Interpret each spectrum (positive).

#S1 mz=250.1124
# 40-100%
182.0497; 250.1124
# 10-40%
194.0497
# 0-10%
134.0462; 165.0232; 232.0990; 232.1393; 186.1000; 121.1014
Tentatively N-(3-methylbut-2-enyl)-2-methylsulfanyl-7H-purin-6-amine, CSc1nc(NCC=C(C)C)c2[nH]cnc2n1 (C11H15N5S, [M+H]+). (p = 0.61). Retention 432 s.
Annotated peaks: 134.0462 C5H4N5+ loss of C6H12S; 182.0497 C6H8N5S+ loss of C5H8; 194.0497 C7H8N5S+ loss of C4H8; 250.1124 C11H16N5S+ (precursor)
Ranked candidates for C11H15N5S [M+H]+: N-(3-methylbut-2-enyl)-2-methylsulfanyl-7H-purin-6-amine, CSc1nc(NCC=C(C)C)c2[nH]cnc2n1 (61%); something else (39%)

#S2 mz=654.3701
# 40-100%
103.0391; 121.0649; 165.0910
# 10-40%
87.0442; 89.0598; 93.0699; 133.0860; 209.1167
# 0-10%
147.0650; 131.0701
Tentatively O=C(O)COCCOCCOCCOCCOCCOCCOCCOCCOCCOCCOCCOc1ccccc1 (C30H52O14, [M+NH4]+). Class: Benzene and substituted derivatives. (p = 0.59). Retention 443 s.
Annotated peaks: 87.0442 C4H7O2+; 89.0598 C4H9O2+; 93.0699 C7H9+; 103.0391 C4H7O3+; 121.0649 C8H9O+; 131.0701 C6H11O3+; 133.0860 C6H13O3+; 147.0650 C6H11O4+; 165.0910 C10H13O2+; 209.1167 C12H17O3+
Ranked candidates for C30H52O14 [M+NH4]+: O=C(O)COCCOCCOCCOCCOCCOCCOCCOCCOCCOCCOCCOc1ccccc1 (59%); something else (41%)

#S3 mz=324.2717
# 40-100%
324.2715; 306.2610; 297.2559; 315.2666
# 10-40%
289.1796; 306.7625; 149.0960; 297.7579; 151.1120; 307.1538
Precursor loses H2O to 306.2610. Formula: undetermined. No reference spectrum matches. Retention 453 s.

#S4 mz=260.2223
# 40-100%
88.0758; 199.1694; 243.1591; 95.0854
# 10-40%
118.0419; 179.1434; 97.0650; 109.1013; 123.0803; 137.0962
Ion formula probably C14H30NO3+. (p = 0.52). Retention 467 s.
Annotated peaks: 88.0758 C4H10NO+ loss of C10H20O2; 95.0854 C7H11+ loss of C7H19NO3; 97.0650 C6H9O+ loss of C8H21NO2; 109.1013 C8H13+ loss of C6H17NO3; 137.0962 C9H13O+ loss of C5H17NO2; 179.1434 C12H19O+ loss of C2H11NO2; 199.1694 C12H23O2+ loss of C2H7NO
Ranked candidates for C14H29NO3 [M+H]+: N,N-bis(2-hydroxyethyl)decanamide, CCCCCCCCCC(=O)N(CCO)CCO (19%); something else (81%)

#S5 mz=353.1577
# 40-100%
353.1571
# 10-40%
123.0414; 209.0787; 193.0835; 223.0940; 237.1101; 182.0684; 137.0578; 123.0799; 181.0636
Ion formula probably C16H26NaO7+. This ion alone may not settle the call. (p = 0.69). Retention 518 s.
Annotated peaks: 123.0414 C5H8NaO2+; 137.0578 C6H10NaO2+; 193.0835 C9H14NaO3+ loss of C7H12O4; 209.0787 C9H14NaO4+ loss of C7H12O3; 223.0940 C10H16NaO4+ loss of C6H10O3; 237.1101 C11H18NaO4+ loss of C5H8O3; 353.1571 C16H26NaO7+ (precursor)

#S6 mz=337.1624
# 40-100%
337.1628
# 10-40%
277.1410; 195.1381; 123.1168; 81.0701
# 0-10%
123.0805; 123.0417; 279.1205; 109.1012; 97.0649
Ion formula probably C16H26NaO6+. (p = 0.83). Retention 598 s.
Annotated peaks: 81.0701 C6H9+; 97.0649 C6H9O+; 109.1012 C8H13+; 123.0417 C5H8NaO2+; 123.1168 C9H15+; 195.1381 C12H19O2+ loss of C4H7NaO4; 277.1410 C14H22NaO4+ loss of C2H4O2; 279.1205 C13H20NaO5+ loss of C3H6O; 337.1628 C16H26NaO6+ (precursor)

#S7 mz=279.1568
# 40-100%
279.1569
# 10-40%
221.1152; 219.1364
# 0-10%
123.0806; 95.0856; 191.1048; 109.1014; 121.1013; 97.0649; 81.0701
Ion formula probably C14H24NaO4+. (p = 0.59). Retention 604 s.
Annotated peaks: 81.0701 C6H9+ loss of C8H15NaO4; 95.0856 C7H11+ loss of C7H13NaO4; 97.0649 C6H9O+ loss of C8H15NaO3; 109.1014 C8H13+ loss of C6H11NaO4; 121.1013 C9H13+ loss of C5H11NaO4; 191.1048 C10H16NaO2+ loss of C4H8O2; 219.1364 C12H20NaO2+ loss of C2H4O2; 221.1152 C11H18NaO3+ loss of C3H6O; 279.1569 C14H24NaO4+ (precursor)

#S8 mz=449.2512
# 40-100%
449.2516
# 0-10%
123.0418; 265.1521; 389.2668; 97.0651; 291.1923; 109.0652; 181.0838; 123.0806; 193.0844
Ion formula probably C23H38NaO7+. (p = 0.57). Retention 617 s.
Annotated peaks: 97.0651 C6H9O+; 109.0652 C7H9O+; 123.0418 C5H8NaO2+; 181.0838 C8H14NaO3+; 193.0844 C9H14NaO3+; 291.1923 C16H28NaO3+ loss of C7H10O4; 449.2516 C23H38NaO7+ (precursor)

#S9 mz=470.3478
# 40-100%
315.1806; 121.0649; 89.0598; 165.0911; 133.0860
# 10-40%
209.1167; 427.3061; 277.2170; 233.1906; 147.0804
Ion formula probably C26H48NO6+. (p = 0.81). Retention 626 s.
Annotated peaks: 121.0649 C8H9O+; 147.0804 C10H11O+; 165.0911 C10H13O2+; 209.1167 C12H17O3+; 233.1906 C16H25O+; 277.2170 C18H29O2+ loss of C8H19NO4; 315.1806 C16H27O6+ loss of C10H21N; 427.3061 C24H43O6+ loss of C2H5N

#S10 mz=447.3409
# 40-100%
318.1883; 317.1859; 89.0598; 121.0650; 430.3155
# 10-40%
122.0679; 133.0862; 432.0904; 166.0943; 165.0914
Precursor loses NH3 to 430.3155. Low-mass fragments fit 165.0914 C10H13O2+, 133.0862 C6H13O3+, 121.0650 C8H9O+, 89.0598 C4H9O2+. Possible markers: 133.0862 (polyethylene glycol unit), 89.0598 (polyethylene glycol unit). Formula: undetermined. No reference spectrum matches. Retention 627 s.

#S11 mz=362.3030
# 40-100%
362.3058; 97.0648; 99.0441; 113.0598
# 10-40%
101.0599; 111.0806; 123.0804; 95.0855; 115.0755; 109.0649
Low-mass fragments fit 115.0755 C6H11O2+, 113.0598 C6H9O2+, 111.0806 C7H11O+, 109.0649 C7H9O+, 101.0599 C5H9O2+, 99.0441 C5H7O2+, 97.0648 C6H9O+, 95.0855 C7H11+. Formula: undetermined. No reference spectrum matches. Retention 662 s.

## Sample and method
Source given for the study: environmental samples
MS platform: Q Exactive
Study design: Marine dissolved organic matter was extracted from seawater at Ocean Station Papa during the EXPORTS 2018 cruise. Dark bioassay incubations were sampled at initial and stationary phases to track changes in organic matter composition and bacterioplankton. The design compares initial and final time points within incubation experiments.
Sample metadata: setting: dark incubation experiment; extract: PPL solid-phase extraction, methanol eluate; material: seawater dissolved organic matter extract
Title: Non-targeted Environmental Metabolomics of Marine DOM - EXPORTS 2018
